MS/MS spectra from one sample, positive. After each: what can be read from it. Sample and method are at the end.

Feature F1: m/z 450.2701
245.1389 (100%) C12H21O5+; 227.1283 (55%) C12H19O4+; 415.2301 (50%) C21H35O8+ (H2O + NH3 lost); 171.1028 (24%)
125.0965 (19%) C8H13O+; 397.2215 (19%) C21H33O7+ (2 H2O + NH3 lost); 189.1121 (15%) C9H17O4+; 246.1473 (12%) C15H20NO2+
416.2361 (12%); 398.2239 (7%); 228.1304 (7%); 433.2393 (4%)
448.2422 (4%); 251.1288 (4%)
Assignment: Tentative composition C21H40NO9+. Eluted at 4.1 min.

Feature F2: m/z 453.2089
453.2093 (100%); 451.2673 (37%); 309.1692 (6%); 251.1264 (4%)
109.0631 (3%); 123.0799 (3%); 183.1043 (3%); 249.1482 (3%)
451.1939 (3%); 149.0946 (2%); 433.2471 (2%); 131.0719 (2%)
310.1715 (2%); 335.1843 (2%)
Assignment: Tentative composition C21H34NaO9+. Another ion of the same compound would help confirm this. Eluted at 3.9 min.

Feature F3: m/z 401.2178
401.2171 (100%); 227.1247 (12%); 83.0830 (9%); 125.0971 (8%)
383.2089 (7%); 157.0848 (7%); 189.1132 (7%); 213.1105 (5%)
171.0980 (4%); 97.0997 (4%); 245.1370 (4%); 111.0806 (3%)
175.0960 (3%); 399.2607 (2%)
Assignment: Tentative composition C20H33O8+. A better scan would help confirm this. Eluted at 3.9 min.

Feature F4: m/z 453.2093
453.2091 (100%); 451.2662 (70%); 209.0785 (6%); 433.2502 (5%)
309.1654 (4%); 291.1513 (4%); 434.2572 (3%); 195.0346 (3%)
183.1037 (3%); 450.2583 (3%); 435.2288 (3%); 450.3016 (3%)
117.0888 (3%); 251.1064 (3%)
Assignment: Tentative composition C21H34NaO9+. Another ion of the same compound would help confirm this. Eluted at 4.0 min.

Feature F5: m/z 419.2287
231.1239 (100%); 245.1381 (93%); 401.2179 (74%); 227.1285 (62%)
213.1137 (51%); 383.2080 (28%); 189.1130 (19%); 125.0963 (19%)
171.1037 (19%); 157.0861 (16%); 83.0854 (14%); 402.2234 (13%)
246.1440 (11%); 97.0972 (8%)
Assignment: Composition C20H35O9+; not identified further. Eluted at 3.9 min.

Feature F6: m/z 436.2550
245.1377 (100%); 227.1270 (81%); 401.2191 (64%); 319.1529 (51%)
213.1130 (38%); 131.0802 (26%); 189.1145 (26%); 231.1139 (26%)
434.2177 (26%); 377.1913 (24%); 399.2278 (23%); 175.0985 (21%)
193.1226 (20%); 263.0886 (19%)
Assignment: Composition C20H38NO9+; not identified further. A better scan would help confirm this. Eluted at 3.9 min.

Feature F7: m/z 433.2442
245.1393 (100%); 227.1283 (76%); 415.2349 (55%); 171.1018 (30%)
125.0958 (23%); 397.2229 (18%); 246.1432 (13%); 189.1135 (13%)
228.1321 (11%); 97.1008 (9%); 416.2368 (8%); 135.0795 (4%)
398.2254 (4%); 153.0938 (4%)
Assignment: Tentative composition C21H37O9+. A better scan would help confirm this. Eluted at 4.1 min.

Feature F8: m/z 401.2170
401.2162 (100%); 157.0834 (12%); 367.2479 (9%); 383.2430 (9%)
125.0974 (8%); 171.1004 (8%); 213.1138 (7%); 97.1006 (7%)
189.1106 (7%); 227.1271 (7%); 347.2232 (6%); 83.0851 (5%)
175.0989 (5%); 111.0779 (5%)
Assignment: Tentative composition C20H33O8+. Eluted at 3.9 min.

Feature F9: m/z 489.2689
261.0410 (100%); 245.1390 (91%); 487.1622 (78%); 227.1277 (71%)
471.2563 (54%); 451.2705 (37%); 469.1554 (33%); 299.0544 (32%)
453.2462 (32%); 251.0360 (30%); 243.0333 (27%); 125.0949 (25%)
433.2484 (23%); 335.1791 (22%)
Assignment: Tentative composition C24H41O10+. A better scan would help confirm this. Eluted at 4.1 min.

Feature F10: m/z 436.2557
401.2186 (100%) C21H29N4O4+ (H2O + NH3 lost); 245.1351 (95%); 231.1230 (75%); 213.1129 (58%) C12H13N4+
227.1289 (43%) C13H15N4+; 383.2073 (37%) C21H27N4O3+ (2 H2O + NH3 lost); 153.0914 (28%) C9H13O2+; 189.1112 (25%) C9H17O4+
83.0854 (15%) C6H11+; 171.1164 (14%) C13H15+; 434.2642 (13%); 157.0814 (13%)
221.1176 (13%) C13H17O3+; 175.1006 (12%)
Assignment: Tentative composition C21H34N5O5+. Another ion of the same compound would help confirm this. Confidence 0.70. Eluted at 3.9 min.

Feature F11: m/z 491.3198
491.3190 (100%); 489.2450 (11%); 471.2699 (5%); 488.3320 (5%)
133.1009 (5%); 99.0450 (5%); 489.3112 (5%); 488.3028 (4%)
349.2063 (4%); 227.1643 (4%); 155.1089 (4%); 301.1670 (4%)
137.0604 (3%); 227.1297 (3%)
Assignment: Fragments with one fitting formula: 133.1009 C10H13+. No formula scored well. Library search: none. Eluted at 3.9 min.

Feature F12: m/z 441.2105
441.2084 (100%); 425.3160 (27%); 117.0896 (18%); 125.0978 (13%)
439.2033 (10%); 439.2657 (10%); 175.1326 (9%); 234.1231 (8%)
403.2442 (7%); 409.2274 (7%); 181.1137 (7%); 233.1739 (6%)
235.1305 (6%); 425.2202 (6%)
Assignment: Tentative composition C20H34NaO9+. Another ion of the same compound would help confirm this. Eluted at 3.9 min.

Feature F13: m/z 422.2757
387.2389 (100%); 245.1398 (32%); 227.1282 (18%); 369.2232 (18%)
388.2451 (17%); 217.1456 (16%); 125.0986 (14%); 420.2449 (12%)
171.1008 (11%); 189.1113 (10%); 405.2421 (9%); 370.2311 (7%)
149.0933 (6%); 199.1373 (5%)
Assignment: Tentative composition C20H40NO8+. Another ion of the same compound would help confirm this. Eluted at 4.0 min.

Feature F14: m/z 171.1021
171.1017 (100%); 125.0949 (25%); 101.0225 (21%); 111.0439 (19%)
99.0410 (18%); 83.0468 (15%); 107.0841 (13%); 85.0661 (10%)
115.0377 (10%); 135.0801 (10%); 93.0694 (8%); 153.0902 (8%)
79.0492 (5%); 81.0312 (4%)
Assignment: Composition C9H15O3+; not identified further. A better scan would help confirm this. Eluted at 3.9 min.

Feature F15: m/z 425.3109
117.0907 (100%) C6H13O2+; 175.1321 (87%) C9H19O3+; 423.2358 (39%); 233.1740 (29%) C12H25O4+
99.0792 (23%); 107.0866 (15%); 176.1375 (12%); 115.0753 (12%) C6H11O2+
174.1250 (11%); 356.1470 (11%); 269.1703 (11%); 386.1180 (11%)
309.2292 (10%); 123.0792 (10%) C8H11O+
Assignment: [M+H]+ of C21H44O8, probably PPG (7), CC(O)COC(C)COC(C)COC(C)COC(C)COC(C)COC(C)CO. Confidence 0.83. Eluted at 3.9 min.
Chance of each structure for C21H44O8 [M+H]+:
PPG (7), CC(O)COC(C)COC(C)COC(C)COC(C)COC(C)COC(C)CO (83%)
none of these (17%)

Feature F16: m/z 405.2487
387.2369 (100%) C20H35O7+ (H2O lost); 245.1390 (82%) C12H21O5+; 217.1437 (77%) C11H21O4+; 369.2256 (34%) C20H33O6+ (2 H2O lost)
227.1268 (25%) C12H19O4+; 171.1013 (24%) C9H15O3+; 125.0958 (21%) C8H13O+; 189.1114 (20%) C9H17O4+
388.2400 (19%); 246.1425 (11%); 218.1488 (9%); 97.0996 (8%)
143.1058 (6%) C8H15O2+; 79.0531 (5%)
Assignment: Tentative composition C20H37O8+. Eluted at 4.0 min.

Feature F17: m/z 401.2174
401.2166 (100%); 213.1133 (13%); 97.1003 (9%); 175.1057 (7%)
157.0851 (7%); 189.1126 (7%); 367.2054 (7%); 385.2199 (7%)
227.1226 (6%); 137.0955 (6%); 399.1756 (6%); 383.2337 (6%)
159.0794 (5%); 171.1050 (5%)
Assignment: Tentative composition C20H33O8+. A better scan would help confirm this. Eluted at 3.9 min.

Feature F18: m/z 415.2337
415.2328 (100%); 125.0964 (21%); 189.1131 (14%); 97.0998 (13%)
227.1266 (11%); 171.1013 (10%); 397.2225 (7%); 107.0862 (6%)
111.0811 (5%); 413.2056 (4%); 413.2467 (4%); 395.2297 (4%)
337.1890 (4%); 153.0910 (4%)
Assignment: Composition C21H35O8+; not identified further. May be an in-source fragment. Eluted at 4.1 min.

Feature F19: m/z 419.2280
245.1410 (100%) C15H19NO2+•; 401.2178 (96%) C21H29N4O4+ (H2O lost); 227.1277 (84%); 231.1244 (66%) C12H15N4O+
213.1133 (62%) C12H13N4+; 417.2453 (48%); 383.2038 (46%); 125.0940 (29%)
402.2273 (20%) C21H30N4O4+•; 171.1014 (20%) C9H15O3+; 143.1070 (17%) C8H15O2+; 214.1102 (16%) C13H14N2O+•
111.0784 (16%); 175.0962 (15%) C8H15O4+
Assignment: Tentative composition C21H31N4O5+. A better scan would help confirm this. Confidence 0.81. Eluted at 3.9 min.

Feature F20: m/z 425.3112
117.0899 (100%) C6H13O2+; 423.2338 (31%); 175.1334 (26%) C9H19O3+; 233.1758 (19%)
423.1998 (15%); 99.0436 (12%) C5H7O2+; 167.1080 (12%); 381.1384 (10%)
125.0964 (7%) C8H13O+; 153.0956 (7%); 83.0446 (7%); 176.1339 (7%)
235.1844 (7%); 407.2830 (7%)
Assignment: [M+H]+ of C21H44O8, probably PPG (7), CC(O)COC(C)COC(C)COC(C)COC(C)COC(C)COC(C)CO. Confidence 0.79. Eluted at 3.9 min.
Chance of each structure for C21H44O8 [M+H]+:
PPG (7), CC(O)COC(C)COC(C)COC(C)COC(C)COC(C)COC(C)CO (79%)
none of these (21%)

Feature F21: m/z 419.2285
401.2169 (100%) C20H33O8+ (H2O lost); 227.1277 (61%) C12H19O4+; 213.1128 (56%); 245.1380 (34%) C12H21O5+
231.1239 (31%); 383.2055 (23%) C20H31O7+ (2 H2O lost); 171.1008 (16%) C9H15O3+; 157.0857 (15%) C8H13O3+
402.2190 (13%); 125.0955 (11%) C8H13O+; 417.2371 (9%); 384.2137 (9%)
189.1139 (8%); 214.1195 (8%)
Assignment: Tentative composition C20H35O9+. Eluted at 4.0 min.

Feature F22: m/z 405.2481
387.2380 (100%) C20H35O7+ (H2O lost); 245.1391 (32%); 369.2278 (23%) C20H33O6+ (2 H2O lost); 217.1442 (23%)
227.1270 (19%) C12H19O4+; 388.2423 (19%); 189.1122 (13%) C9H17O4+; 125.0950 (13%) C8H13O+
171.1026 (12%); 97.0997 (7%); 246.1453 (3%)
Assignment: Tentative composition C20H37O8+. Eluted at 4.0 min.

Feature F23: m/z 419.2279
401.2174 (100%) C20H33O8+ (H2O lost); 227.1286 (63%); 213.1124 (58%) C11H17O4+; 245.1386 (39%) C12H21O5+
231.1232 (30%) C11H19O5+; 383.2047 (28%) C20H31O7+ (2 H2O lost); 402.2199 (18%); 157.0860 (17%) C8H13O3+
125.0964 (15%) C8H13O+; 171.1020 (11%) C9H15O3+; 189.1111 (11%) C9H17O4+; 97.0996 (10%)
228.1333 (9%); 83.0835 (8%)
Assignment: Tentative composition C20H35O9+. Eluted at 3.9 min.

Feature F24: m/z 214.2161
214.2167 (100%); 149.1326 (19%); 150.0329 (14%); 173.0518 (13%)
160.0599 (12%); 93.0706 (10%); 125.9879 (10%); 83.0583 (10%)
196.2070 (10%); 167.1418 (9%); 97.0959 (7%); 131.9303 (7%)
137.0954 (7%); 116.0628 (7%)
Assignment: Tentative composition C13H28NO+. A better scan would help confirm this. Eluted at 4.1 min.

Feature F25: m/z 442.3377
425.3112 (100%) C21H45O8+ (NH3 lost); 175.1336 (96%); 117.0906 (89%) C6H13O2+; 233.1736 (28%) C12H25O4+
426.3141 (18%); 176.1376 (15%); 442.3395 (14%) precursor; 391.2504 (14%)
407.2396 (12%); 427.3155 (11%); 440.2367 (11%); 231.1332 (10%)
197.0781 (8%); 245.1174 (8%)
Assignment: [M+NH4]+ of C21H44O8; a weak lead is PPG (7), CC(O)COC(C)COC(C)COC(C)COC(C)COC(C)COC(C)CO or something close to it. A better scan would help confirm this. Confidence 0.60. Eluted at 3.9 min.
Chance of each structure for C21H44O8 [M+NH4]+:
PPG (7), CC(O)COC(C)COC(C)COC(C)COC(C)COC(C)COC(C)CO (37%)
CC(O)COCC(C)OCC(C)OCC(C)OCC(C)OCC(C)OCC(C)O (4%)
none of these (59%)

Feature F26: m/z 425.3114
117.0904 (100%) C6H13O2+; 175.1313 (43%); 425.3075 (32%) precursor; 423.2360 (21%)
423.2019 (13%); 233.1762 (11%); 423.2781 (11%); 118.0939 (10%)
409.2184 (9%); 249.1481 (7%); 253.1394 (7%); 373.1995 (7%)
327.2153 (7%) C18H31O5+ (C3H14O3 lost); 193.1609 (6%)
Assignment: [M+H]+ of C21H44O8, probably PPG (7), CC(O)COC(C)COC(C)COC(C)COC(C)COC(C)COC(C)CO. Confidence 0.83. Eluted at 3.9 min.
Chance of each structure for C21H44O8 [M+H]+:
PPG (7), CC(O)COC(C)COC(C)COC(C)COC(C)COC(C)COC(C)CO (83%)
none of these (17%)

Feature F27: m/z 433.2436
245.1382 (100%) C12H21O5+; 227.1285 (58%); 415.2326 (47%) C21H35O8+ (H2O lost); 125.0949 (22%) C8H13O+
171.1018 (18%) C9H15O3+; 397.2245 (12%); 246.1417 (11%); 416.2369 (9%)
228.1334 (8%); 189.1120 (7%) C9H17O4+; 97.0991 (6%); 153.0906 (4%) C9H13O2+
398.2178 (4%); 107.0850 (4%)
Assignment: Tentative composition C21H37O9+. A better scan would help confirm this. Confidence 0.74. Eluted at 4.1 min.

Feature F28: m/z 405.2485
387.2383 (100%) C20H35O7+ (H2O lost); 245.1394 (36%); 217.1440 (20%) C11H21O4+; 369.2277 (20%) C20H33O6+ (2 H2O lost)
227.1279 (20%) C12H19O4+; 125.0955 (19%) C8H13O+; 171.1015 (14%) C9H15O3+; 388.2431 (12%)
189.1128 (10%) C9H17O4+; 97.0996 (7%); 246.1442 (3%); 143.1032 (3%)
153.0892 (3%); 218.1499 (3%)
Assignment: Tentative composition C20H37O8+. Eluted at 4.0 min.

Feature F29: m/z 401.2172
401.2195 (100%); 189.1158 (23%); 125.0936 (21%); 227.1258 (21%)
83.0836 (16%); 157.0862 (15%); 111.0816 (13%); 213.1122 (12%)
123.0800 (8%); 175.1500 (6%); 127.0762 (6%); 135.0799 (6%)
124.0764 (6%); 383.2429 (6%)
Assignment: Fragments with one fitting formula: 157.0862 C8H13O3+, 123.0800 C8H11O+. No formula scored well. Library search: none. Eluted at 3.9 min.
